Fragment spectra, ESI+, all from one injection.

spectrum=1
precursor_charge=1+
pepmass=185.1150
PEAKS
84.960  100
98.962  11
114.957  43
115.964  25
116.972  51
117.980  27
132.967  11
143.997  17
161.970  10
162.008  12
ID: Likely inorganic or metal-containing ion. This scan alone may not settle the call. Retention 3.5 min.

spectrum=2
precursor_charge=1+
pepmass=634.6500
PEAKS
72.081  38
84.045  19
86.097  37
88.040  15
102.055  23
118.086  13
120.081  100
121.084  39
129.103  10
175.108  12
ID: By mass alone: 120.081 C8H10N+, 118.086 C5H12NO2+, 102.055 C4H8NO2+, 88.040 C3H6NO2+, 86.097 C5H12N+, 84.045 C4H6NO+, 72.081 C4H10N+. Often a marker: 120.081 (phenylalanine immonium), 86.097 (leucine or isoleucine immonium), 84.045 (glutamate or glutamine fragment); isomers are possible. Retention 3.5 min.

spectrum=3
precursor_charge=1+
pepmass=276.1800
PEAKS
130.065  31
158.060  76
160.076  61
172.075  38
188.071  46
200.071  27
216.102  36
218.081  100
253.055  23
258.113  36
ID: Composition C13H26NO5+; not identified further. This scan alone may not settle the call. Much of the strong signal is not assigned to this ion. Retention 3.5 min.

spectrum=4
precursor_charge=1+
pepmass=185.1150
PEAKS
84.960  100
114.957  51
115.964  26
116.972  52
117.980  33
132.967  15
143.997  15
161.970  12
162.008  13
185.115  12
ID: Likely inorganic or metal-containing ion. This scan alone may not settle the call. Retention 3.5 min.

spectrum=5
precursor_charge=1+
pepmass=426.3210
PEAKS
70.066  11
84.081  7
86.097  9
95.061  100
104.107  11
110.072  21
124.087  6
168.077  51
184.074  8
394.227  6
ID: By mass alone: 104.107 C5H14NO+, 95.061 C5H7N2+, 86.097 C5H12N+, 84.081 C5H10N+, 70.066 C4H8N+. Retention 3.5 min.

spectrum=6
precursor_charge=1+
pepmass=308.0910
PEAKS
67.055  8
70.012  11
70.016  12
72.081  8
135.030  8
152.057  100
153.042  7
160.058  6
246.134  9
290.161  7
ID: Ion formula probably C17H11N5Na+. This scan alone may not settle the call. Much of the strong signal is not assigned to this ion. Retention 3.5 min.

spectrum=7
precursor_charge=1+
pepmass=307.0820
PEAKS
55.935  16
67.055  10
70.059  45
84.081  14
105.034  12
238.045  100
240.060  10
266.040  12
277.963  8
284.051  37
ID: By mass alone: 84.081 C5H10N+, 67.055 C5H7+. Retention 3.5 min.

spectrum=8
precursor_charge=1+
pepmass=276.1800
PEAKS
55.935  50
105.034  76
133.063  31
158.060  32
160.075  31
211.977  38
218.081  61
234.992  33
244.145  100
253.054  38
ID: Unknown. Retention 3.5 min.

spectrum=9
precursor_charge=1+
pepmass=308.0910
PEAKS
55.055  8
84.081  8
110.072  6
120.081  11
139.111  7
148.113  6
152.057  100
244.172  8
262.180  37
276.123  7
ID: Ion formula probably C17H11N5Na+. This scan alone may not settle the call. Much of the strong signal is not assigned to this ion. Retention 3.5 min.

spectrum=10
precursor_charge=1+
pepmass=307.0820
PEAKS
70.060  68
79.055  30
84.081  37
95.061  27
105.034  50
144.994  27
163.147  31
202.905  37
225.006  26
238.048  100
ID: By mass alone: 95.061 C5H7N2+, 84.081 C5H10N+, 79.055 C6H7+. Often a marker: 84.081 (lysine or pipecolate immonium); isomers are possible. Retention 3.5 min.

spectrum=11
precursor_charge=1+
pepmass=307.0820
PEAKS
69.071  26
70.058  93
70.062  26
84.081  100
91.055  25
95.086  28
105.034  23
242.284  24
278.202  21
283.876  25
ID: By mass alone: 95.086 C7H11+, 91.055 C7H7+, 84.081 C5H10N+, 69.071 C5H9+. Often a marker: 91.055 (benzyl or tropylium), 84.081 (lysine or pipecolate immonium); isomers are possible. Retention 3.5 min.

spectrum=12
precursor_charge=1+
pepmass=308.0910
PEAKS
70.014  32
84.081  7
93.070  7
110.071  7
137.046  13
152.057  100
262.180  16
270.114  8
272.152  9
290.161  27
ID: Ion formula probably C17H11N5Na+. This scan alone may not settle the call. Much of the strong signal is not assigned to this ion. Retention 3.5 min.

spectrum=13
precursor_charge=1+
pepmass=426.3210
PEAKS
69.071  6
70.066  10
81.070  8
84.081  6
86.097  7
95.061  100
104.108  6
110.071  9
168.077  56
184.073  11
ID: By mass alone: 104.108 C5H14NO+, 95.061 C5H7N2+, 86.097 C5H12N+, 84.081 C5H10N+, 81.070 C6H9+, 70.066 C4H8N+, 69.071 C5H9+. Retention 3.5 min.

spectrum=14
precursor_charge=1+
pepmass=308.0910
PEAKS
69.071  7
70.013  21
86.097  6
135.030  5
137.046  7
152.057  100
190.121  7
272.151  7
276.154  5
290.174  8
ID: Ion formula probably C17H11N5Na+. This scan alone may not settle the call. Much of the strong signal is not assigned to this ion. Retention 3.5 min.

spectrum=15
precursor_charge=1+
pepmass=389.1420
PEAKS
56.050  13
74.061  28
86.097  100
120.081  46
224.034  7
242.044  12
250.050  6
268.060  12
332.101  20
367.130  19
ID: By mass alone: 120.081 C8H10N+, 86.097 C5H12N+, 74.061 C3H8NO+, 56.050 C3H6N+. Often a marker: 120.081 (phenylalanine immonium), 86.097 (leucine or isoleucine immonium); isomers are possible. Retention 3.5 min.

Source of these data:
Species: Papio
Instrument: Q Exactive
Preparation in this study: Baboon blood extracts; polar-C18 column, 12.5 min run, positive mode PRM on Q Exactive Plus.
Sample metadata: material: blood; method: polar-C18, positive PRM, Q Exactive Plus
Dataset: Massive UTEP BB Pos PRM 04192019
